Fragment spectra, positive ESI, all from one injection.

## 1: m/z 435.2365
67.0546 <33%> C5H7+
81.0699 <40%> C6H9+
93.0697 <53%> C7H9+
97.1012 <35%> C7H13+
107.0489 <57%> C7H7O+
107.0853 <68%> C8H11+
121.0647 <31%> C8H9O+
121.1011 <34%> C9H13+
125.0962 <100%> C8H13O+
135.0802 <32%> C9H11O+
135.1168 <29%> C10H15+
145.1011 <56%> C11H13+
153.0910 <45%> C9H13O2+
163.1112 <61%> C11H15O+
167.0705 <30%> C9H11O3+
173.0961 <30%> C12H13O+
181.0498 <46%> C9H9O4+
227.1277 <75%> C12H19O4+
235.0943 <40%> C11H16NaO4+
293.1352 <46%> C14H22NaO5+ (C8H14O2 lost)
377.2295 <33%> C20H34NaO5+ (C2H2O2 lost)
417.2605 <29%>
-> Tentative composition C22H36NaO7+. Another ion of the same compound would help confirm this. tR 4.6 min.

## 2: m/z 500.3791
57.0340 <8%> C3H5O+
59.0496 <100%> C3H7O+
99.0805 <2%>
101.0960 <1%>
115.0753 <3%>
117.0909 <35%> C6H13O2+
175.1328 <13%> C9H19O3+
233.1745 <3%>
-> [M+NH4]+ of C24H50O9, probably PPG (8), CC(O)COC(C)COC(C)COC(C)COC(C)COC(C)COC(C)COC(C)CO. Class: Organooxygen compounds. tR 4.6 min.
Candidates for C24H50O9 [M+NH4]+, with the chance of each: PPG (8), CC(O)COC(C)COC(C)COC(C)COC(C)COC(C)COC(C)COC(C)CO: 0.72; CC(O)COC(C)COC(C)COC(C)COCC(C)OCC(C)OCC(C)OCC(C)O: 0.06; not listed: 0.22

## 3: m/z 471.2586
67.0546 <26%> C5H7+
79.0543 <27%> C6H7+
81.0700 <27%> C6H9+
83.0856 <25%> C6H11+
93.0697 <29%> C7H9+
97.1012 <86%> C7H13+
107.0855 <47%> C8H11+
111.0442 <29%> C6H7O2+
121.1011 <56%> C9H13+
125.0960 <100%> C8H13O+
135.1171 <33%> C10H15+
139.1122 <22%> C9H15O+
145.1012 <32%> C11H13+
163.1116 <55%> C11H15O+
173.0962 <22%> C12H13O+
181.1223 <33%> C11H17O2+
189.1119 <46%> C9H17O4+
227.1276 <59%> C12H19O4+
245.0698 <37%>
245.1380 <45%> C12H21O5+
263.0784 <25%>
471.2575 <39%> precursor
-> Ion C24H39O9+, likely [M+H]+ of C24H38O9; structure open. tR 4.6 min.

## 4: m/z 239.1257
79.0543 <5%> C6H7+ (C5H13NaO4 lost)
81.0700 <10%> C6H9+ (C5H11NaO4 lost)
93.0698 <6%> C7H9+ (C4H11NaO4 lost)
95.0857 <9%> C7H11+ (C4H9NaO4 lost)
105.0699 <7%> C8H9+ (C3H11NaO4 lost)
107.0854 <6%> C8H11+ (C3H9NaO4 lost)
109.0646 <6%> C7H9O+ (C4H11NaO3 lost)
109.1011 <6%> C8H13+ (C3H7NaO4 lost)
119.0858 <8%> C9H11+ (C2H9NaO4 lost)
131.0853 <7%> C10H11+ (CH9NaO4 lost)
133.1013 <6%> C10H13+ (CH7NaO4 lost)
143.0850 <7%> C11H11+ (H9NaO4 lost)
145.1009 <6%> C11H13+ (H7NaO4 lost)
153.0909 <11%> C9H13O2+ (C2H7NaO2 lost)
155.0856 <10%>
157.1011 <6%>
169.1010 <13%>
183.1168 <16%>
197.1323 <14%>
211.1484 <11%>
221.1531 <7%>
239.1253 <100%> precursor
-> Ion C11H20NaO4+, likely [M+Na]+ of C11H20O4; structure open. tR 4.6 min.

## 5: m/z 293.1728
81.0700 <53%> C6H9+
93.0698 <100%> C7H9+
95.0491 <50%> C6H7O+ (C9H19NaO3 lost)
95.0854 <70%> C7H11+ (C8H15NaO4 lost)
99.0439 <38%> C5H7O2+ (C10H19NaO2 lost)
99.0805 <39%> C6H11O+ (C9H15NaO3 lost)
105.0699 <41%> C8H9+ (C7H17NaO4 lost)
107.0854 <61%> C8H11+ (C7H15NaO4 lost)
111.0804 <38%> C7H11O+ (C8H15NaO3 lost)
119.0855 <57%> C9H11+ (C6H15NaO4 lost)
121.1011 <41%> C9H13+ (C6H13NaO4 lost)
123.0415 <72%> C5H8NaO2+ (C10H18O2 lost)
123.0804 <52%> C8H11O+ (C7H15NaO3 lost)
125.0961 <47%> C8H13O+ (C7H13NaO3 lost)
127.1117 <52%> C8H15O+ (C7H11NaO3 lost)
133.1011 <38%> C10H13+ (C5H13NaO4 lost)
137.0961 <40%> C9H13O+ (C6H13NaO3 lost)
149.0960 <58%> C10H13O+ (C5H13NaO3 lost)
151.1117 <82%> C10H15O+ (C5H11NaO3 lost)
163.1117 <43%> C11H15O+ (C4H11NaO3 lost)
275.2002 <85%>
293.1728 <92%> precursor
-> Tentative composition C15H26NaO4+. Another ion of the same compound would help confirm this. tR 4.6 min.

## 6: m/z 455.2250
55.0546 <2%> C4H7+
60.0560 <2%>
67.0544 <2%> C5H7+
69.0703 <1%> C5H9+
81.0700 <2%> C6H9+
83.0857 <3%> C6H11+
93.0699 <2%> C7H9+
97.1011 <5%> C7H13+
107.0854 <2%> C8H11+
109.1011 <2%> C8H13+
111.0803 <1%> C7H11O+
119.0854 <2%> C9H11+
125.0961 <7%> C8H13O+
133.1009 <2%> C10H13+
147.0797 <2%> C10H11O+
165.0909 <1%> C10H13O2+
171.1019 <1%> C9H15O3+
189.1117 <6%> C9H17O4+
211.0940 <18%> C9H16NaO4+
245.1391 <4%> C12H21O5+
267.1204 <14%> C12H20NaO5+ (C9H16O4 lost)
455.2245 <100%> precursor
-> Tentative composition C21H36NaO9+. tR 4.6 min.

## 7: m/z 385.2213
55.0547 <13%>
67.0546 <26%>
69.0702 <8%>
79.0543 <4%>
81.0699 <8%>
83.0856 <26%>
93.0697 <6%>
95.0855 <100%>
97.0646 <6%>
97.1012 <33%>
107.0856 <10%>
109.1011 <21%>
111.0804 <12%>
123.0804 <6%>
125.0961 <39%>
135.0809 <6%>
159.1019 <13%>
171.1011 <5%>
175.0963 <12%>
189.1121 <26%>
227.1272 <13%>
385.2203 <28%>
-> Candidate ion formulas, none certain: C20H33O7+ 0.64. Under C20H33O7+: fragment formulas: 227.1272 C12H19O4+, 189.1121 C9H17O4+, 175.0963 C8H15O4+, 171.1011 C9H15O3+, 159.1019 C8H15O3+, 135.0809 C9H11O+, 125.0961 C8H13O+, 123.0804 C8H11O+, 111.0804 C7H11O+, 109.1011 C8H13+, 107.0856 C8H11+, 97.1012 C7H13+, 97.0646 C6H9O+, 95.0855 C7H11+, 93.0697 C7H9+, 83.0856 C6H11+, 81.0699 C6H9+, 79.0543 C6H7+, 69.0702 C5H9+, 67.0546 C5H7+, 55.0547 C4H7+. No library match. tR 4.6 min.

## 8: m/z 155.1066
67.0545 <66%> C5H7+ (C4H8O2 lost)
69.0702 <11%> C5H9+ (C4H6O2 lost)
71.0494 <38%> C4H7O+ (C5H8O lost)
71.0859 <10%> C5H11+ (C4H4O2 lost)
72.9374 <65%>
81.0335 <10%> C5H5O+ (C4H10O lost)
81.0700 <20%> C6H9+ (C3H6O2 lost)
90.9477 <29%>
93.0699 <12%> C7H9+ (C2H6O2 lost)
95.0491 <100%> C6H7O+ (C3H8O lost)
95.0855 <49%> C7H11+ (C2H4O2 lost)
97.0648 <30%> C6H9O+ (C3H6O lost)
99.0442 <20%> C5H7O2+ (C4H8 lost)
109.0649 <11%> C7H9O+ (C2H6O lost)
109.1012 <77%> C8H13+ (CH2O2 lost)
113.9636 <91%>
127.0752 <15%> C7H11O2+ (C2H4 lost)
127.1116 <12%> C8H15O+ (CO lost)
131.9742 <43%>
137.0958 <20%> C9H13O+ (H2O lost)
153.0698 <15%>
155.1055 <39%> precursor
-> Ion C9H15O2+, likely [M+H]+ of C9H14O2; structure open. tR 4.6 min.
Candidates for C9H14O2 [M+H]+, with the chance of each: 5-pent-1-enyloxolan-2-one, CCCC=CC1CCC(=O)O1: 0.20; not listed: 0.80

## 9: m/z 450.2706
55.0548 <9%> C4H7+
59.0496 <8%> C3H7O+
60.0560 <22%>
67.0545 <8%> C5H7+
93.0697 <11%> C7H9+
97.1010 <33%> C7H13+
107.0854 <14%> C8H11+
125.0960 <46%> C8H13O+
126.0991 <7%>
135.0807 <11%> C9H11O+
137.0593 <9%> C8H9O2+
165.0887 <8%>
189.1118 <50%> C9H17O4+
191.1051 <11%>
193.1200 <11%>
212.1396 <8%>
227.1275 <100%> C12H19O4+
245.1379 <48%> C12H21O5+
249.1450 <10%>
308.1550 <16%>
397.2222 <16%> C21H33O7+ (2 H2O + NH3 lost)
415.2330 <51%> C21H35O8+ (H2O + NH3 lost)
-> Tentative composition C21H40NO9+. tR 4.7 min.

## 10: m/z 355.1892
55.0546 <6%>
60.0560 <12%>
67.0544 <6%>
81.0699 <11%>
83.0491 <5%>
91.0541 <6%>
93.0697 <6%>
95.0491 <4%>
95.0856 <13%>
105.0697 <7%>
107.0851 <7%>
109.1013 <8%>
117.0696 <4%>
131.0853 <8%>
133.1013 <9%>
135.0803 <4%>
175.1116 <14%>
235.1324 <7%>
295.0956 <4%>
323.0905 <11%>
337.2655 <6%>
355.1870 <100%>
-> Small ions: 135.0803 C9H11O+, 133.1013 C10H13+, 131.0853 C10H11+, 117.0696 C9H9+, 109.1013 C8H13+, 107.0851 C8H11+, 105.0697 C8H9+, 95.0856 C7H11+, 95.0491 C6H7O+, 93.0697 C7H9+, 91.0541 C7H7+, 83.0491 C5H7O+, 81.0699 C6H9+, 67.0544 C5H7+, 55.0546 C4H7+. Often a marker: 91.0541 (benzyl or tropylium); isomers are possible. No formula scored well. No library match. tR 4.7 min.

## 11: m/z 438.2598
56.0500 <2%>
60.0561 <46%>
69.0703 <1%>
81.0702 <1%>
95.0857 <2%>
105.0336 <7%> C7H5O+
109.1011 <6%> C8H13+
111.1172 <1%>
119.0853 <2%>
136.1117 <1%>
137.0960 <2%>
149.0597 <48%> C9H9O2+
154.1226 <22%> C9H16NO+
179.1179 <1%>
186.1488 <94%> C10H20NO2+
193.0858 <1%>
197.1290 <1%>
211.1445 <2%>
228.1706 <100%> C11H22N3O2+
-> Tentative composition C22H36N3O6+. tR 4.7 min.

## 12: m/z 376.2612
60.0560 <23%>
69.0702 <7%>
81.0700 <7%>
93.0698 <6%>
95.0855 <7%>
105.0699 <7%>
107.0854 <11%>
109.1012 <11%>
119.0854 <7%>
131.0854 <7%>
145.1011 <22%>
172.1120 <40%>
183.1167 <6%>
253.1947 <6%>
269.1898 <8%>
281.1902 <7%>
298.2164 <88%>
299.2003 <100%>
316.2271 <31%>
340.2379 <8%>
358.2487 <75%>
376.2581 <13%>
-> Small ions: 172.1120 C12H14N+, 145.1011 C11H13+, 131.0854 C10H11+, 119.0854 C9H11+, 109.1012 C8H13+, 107.0854 C8H11+, 105.0699 C8H9+, 95.0855 C7H11+, 93.0698 C7H9+, 81.0700 C6H9+, 69.0702 C5H9+. No formula scored well. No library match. tR 4.7 min.

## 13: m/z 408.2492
60.0560 <52%>
79.0544 <2%>
93.0699 <4%>
95.0855 <3%>
105.0335 <14%> C7H5O+
121.1011 <3%>
138.1276 <4%> C9H16N+
139.1116 <42%> C9H15O+
149.0597 <100%> C9H9O2+
156.1383 <6%> C9H18NO+
180.1494 <2%>
198.1599 <25%> C10H20N3O+
211.0963 <16%> C11H15O4+ (C10H19N3O lost)
408.2479 <2%> precursor
-> Tentative composition C21H34N3O5+. tR 4.7 min.

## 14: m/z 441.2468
55.0547 <14%> C4H7+
79.0545 <16%> C6H7+
81.0699 <13%> C6H9+
83.0856 <15%> C6H11+
91.0543 <12%> C7H7+
95.0489 <11%> C6H7O+
95.0856 <8%> C7H11+
97.1010 <18%> C7H13+
105.0700 <11%> C8H9+
107.0855 <14%> C8H11+
117.0697 <23%> C9H9+
125.0960 <17%> C8H13O+
131.0854 <8%> C10H11+
133.1010 <17%> C10H13+
143.0854 <17%> C11H11+
151.0752 <8%> C9H11O2+
161.0962 <13%> C11H13O+
179.1063 <8%> C11H15O2+
201.1266 <12%> C14H17O+
225.1111 <8%> C12H17O4+
352.1298 <20%>
441.2457 <100%> precursor
-> Tentative composition C21H38NaO8+. Another ion of the same compound would help confirm this. tR 4.7 min.

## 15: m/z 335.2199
55.0547 <6%> C4H7+
83.0856 <6%> C6H11+
93.0700 <5%> C7H9+
95.0855 <5%> C7H11+
107.0853 <5%> C8H11+
111.0806 <4%> C7H11O+
119.0855 <6%> C9H11+
125.0597 <21%> C7H9O2+
149.0598 <11%> C9H9O2+ (C9H23NaO2 lost)
153.0547 <8%> C8H9O3+ (C10H23NaO lost)
177.0543 <4%>
181.1216 <4%> C11H17O2+ (C7H15NaO2 lost)
191.0700 <7%>
207.0994 <6%> C10H16NaO3+ (C8H16O lost)
221.0793 <5%> C10H14NaO4+ (C8H18 lost)
251.0316 <10%>
265.0709 <7%>
275.1275 <4%>
279.0625 <8%>
289.1437 <10%>
317.2087 <5%> C18H30NaO3+ (H2O lost)
335.2189 <100%> precursor
-> Tentative composition C18H32NaO4+. A better scan would help confirm this. tR 4.8 min.

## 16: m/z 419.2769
60.0559 <2%>
81.0699 <3%> C6H9+
93.0699 <2%> C7H9+
95.0854 <4%> C7H11+
107.0854 <4%> C8H11+
109.0648 <3%> C7H9O+
109.1009 <3%> C8H13+
111.0805 <3%> C7H11O+
119.0856 <2%> C9H11+
121.1010 <4%> C9H13+
123.0803 <3%> C8H11O+
125.0961 <3%> C8H13O+
131.0848 <2%> C10H11+
133.1010 <3%> C10H13+
135.0803 <3%> C9H11O+
147.1167 <2%> C11H15+
149.0954 <3%> C10H13O+
159.1169 <2%> C12H15+
189.1276 <2%> C13H17O+
361.2349 <34%> C20H34NaO4+ (C3H6O lost)
401.2684 <3%>
419.2769 <100%> precursor
-> Ion C23H40NaO5+, likely [M+Na]+ of C23H40O5; structure open. tR 4.8 min.
Candidates for C23H40O5 [M+Na]+, with the chance of each: CC1CCC2C3(C)COC(C)(C)OC3CCC2(C)C12CCC(CO)(CCO)O2: 0.23; CC(C)C12CCC3C4(C)CCCC(C)(CO)C4C(CO)C3(O)C1OC(C)(C)O2: 0.05; CC1(C)OCC(C2(C)CCC3C4(C)CCCC(C)(C)C4C(O)C(O)C3(C)O2)O1: 0.05; not listed: 0.67

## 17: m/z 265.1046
67.0545 <5%> C5H7+ (C7H11NaO5 lost)
71.0859 <6%> C5H11+ (C7H7NaO5 lost)
81.0699 <11%> C6H9+ (C6H9NaO5 lost)
93.0697 <8%> C7H9+ (C5H9NaO5 lost)
95.0491 <4%> C6H7O+ (C6H11NaO4 lost)
95.0855 <9%> C7H11+ (C5H7NaO5 lost)
99.0803 <6%> C6H11O+ (C6H7NaO4 lost)
107.0854 <7%> C8H11+ (C4H7NaO5 lost)
109.0647 <5%> C7H9O+ (C5H9NaO4 lost)
109.1011 <6%> C8H13+ (C4H5NaO5 lost)
119.0855 <5%> C9H11+ (C3H7NaO5 lost)
121.1010 <7%> C9H13+ (C3H5NaO5 lost)
125.0595 <4%> C7H9O2+ (C5H9NaO3 lost)
131.0855 <5%> C10H11+ (C2H7NaO5 lost)
133.1011 <4%> C10H13+ (C2H5NaO5 lost)
135.1166 <4%> C10H15+ (C2H3NaO5 lost)
145.1010 <6%> C11H13+ (CH5NaO5 lost)
147.0802 <5%> C10H11O+ (C2H7NaO4 lost)
163.1115 <4%> C11H15O+ (CH3NaO4 lost)
193.0836 <4%> C9H14NaO3+ (C3H4O2 lost)
247.1694 <5%>
265.1045 <100%> precursor
-> Ion C12H18NaO5+, likely [M+Na]+ of C12H18O5; structure open. tR 4.8 min.

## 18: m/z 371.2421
55.0547 <29%> C4H7+
67.0546 <56%> C5H7+
69.0701 <10%> C5H9+
79.0544 <22%> C6H7+
81.0700 <17%> C6H9+
83.0856 <20%> C6H11+
95.0857 <8%> C7H11+
97.1011 <46%> C7H13+
107.0856 <18%> C8H11+
109.1011 <90%> C8H13+
119.0859 <9%> C9H11+
125.0960 <36%> C8H13O+
137.0959 <7%> C9H13O+
143.1064 <9%> C8H15O2+
155.1064 <11%> C9H15O2+
166.1336 <11%>
167.1378 <8%>
173.1171 <25%> C9H17O3+ (C11H18O3 lost)
199.1330 <8%> C11H19O3+ (C9H16O3 lost)
329.1943 <7%>
339.1237 <5%>
371.2408 <100%> precursor
-> Ion C20H35O6+, likely [M+H]+ of C20H34O6; structure open. tR 4.8 min.

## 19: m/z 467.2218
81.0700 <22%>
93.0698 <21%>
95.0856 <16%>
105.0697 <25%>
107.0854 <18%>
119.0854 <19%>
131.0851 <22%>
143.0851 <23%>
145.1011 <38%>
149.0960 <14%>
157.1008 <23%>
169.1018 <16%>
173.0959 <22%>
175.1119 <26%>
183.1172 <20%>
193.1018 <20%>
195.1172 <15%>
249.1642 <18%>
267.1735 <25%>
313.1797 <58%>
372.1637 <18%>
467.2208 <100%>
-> Small ions: 157.1008 C12H13+, 149.0960 C10H13O+, 145.1011 C11H13+, 143.0851 C11H11+, 131.0851 C10H11+, 119.0854 C9H11+, 107.0854 C8H11+, 105.0697 C8H9+, 95.0856 C7H11+, 93.0698 C7H9+, 81.0700 C6H9+. No formula scored well. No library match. tR 4.8 min.

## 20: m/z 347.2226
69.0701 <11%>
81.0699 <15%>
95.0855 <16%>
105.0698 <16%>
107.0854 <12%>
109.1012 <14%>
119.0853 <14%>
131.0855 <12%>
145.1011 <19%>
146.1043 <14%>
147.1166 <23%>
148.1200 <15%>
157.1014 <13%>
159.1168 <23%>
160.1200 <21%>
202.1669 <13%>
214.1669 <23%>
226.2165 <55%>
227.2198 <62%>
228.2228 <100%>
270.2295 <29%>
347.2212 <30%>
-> Tentative composition C21H31O4+. Much of the strong signal is not assigned to this ion. tR 4.8 min.

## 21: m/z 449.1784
60.0560 <2%>
81.0698 <3%> C6H9+
83.0491 <2%> C5H7O+
93.0697 <5%> C7H9+
95.0857 <2%> C7H11+
99.0438 <2%> C5H7O2+
107.0854 <4%> C8H11+
109.0647 <3%> C7H9O+
109.1012 <3%> C8H13+
111.0802 <2%> C7H11O+
123.0803 <2%> C8H11O+
125.0957 <3%> C8H13O+
133.1013 <3%> C10H13+
151.1120 <2%> C10H15O+
191.1046 <2%> C10H16NaO2+
193.1198 <4%> C10H18NaO2+
229.0681 <4%> C8H14NaO6+
233.1150 <5%> C12H18NaO3+
249.1436 <2%>
307.1530 <3%> C17H23O5+ (C4H7NaO4 lost)
333.0938 <17%> C15H18NaO7+ (C6H12O2 lost)
449.1782 <100%> precursor
-> Tentative composition C21H30NaO9+. tR 4.8 min.

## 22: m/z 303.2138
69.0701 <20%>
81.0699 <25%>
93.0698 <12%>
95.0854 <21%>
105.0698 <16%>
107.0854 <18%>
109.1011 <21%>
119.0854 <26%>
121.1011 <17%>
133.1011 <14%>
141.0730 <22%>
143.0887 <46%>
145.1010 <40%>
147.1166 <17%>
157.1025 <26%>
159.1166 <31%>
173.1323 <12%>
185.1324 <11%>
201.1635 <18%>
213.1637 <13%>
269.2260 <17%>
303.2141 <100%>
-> Mass differences fit H2S to 269.2260. Candidate ion formulas, none certain: C20H31S+ 0.82. Under C20H31S+: assigned ions: 269.2260 C20H29+, 213.1637 C16H21+, 201.1635 C15H21+, 185.1324 C14H17+, 173.1323 C13H17+, 159.1166 C12H15+, 147.1166 C11H15+, 145.1010 C11H13+, 143.0887 C8H15S+, 141.0730 C8H13S+, 133.1011 C10H13+, 121.1011 C9H13+, 119.0854 C9H11+, 109.1011 C8H13+, 107.0854 C8H11+, 105.0698 C8H9+, 95.0854 C7H11+, 93.0698 C7H9+, 81.0699 C6H9+, 69.0701 C5H9+. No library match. tR 4.8 min.

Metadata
Source given for the study: environmental samples
Mass spectrometer: Q Exactive
Study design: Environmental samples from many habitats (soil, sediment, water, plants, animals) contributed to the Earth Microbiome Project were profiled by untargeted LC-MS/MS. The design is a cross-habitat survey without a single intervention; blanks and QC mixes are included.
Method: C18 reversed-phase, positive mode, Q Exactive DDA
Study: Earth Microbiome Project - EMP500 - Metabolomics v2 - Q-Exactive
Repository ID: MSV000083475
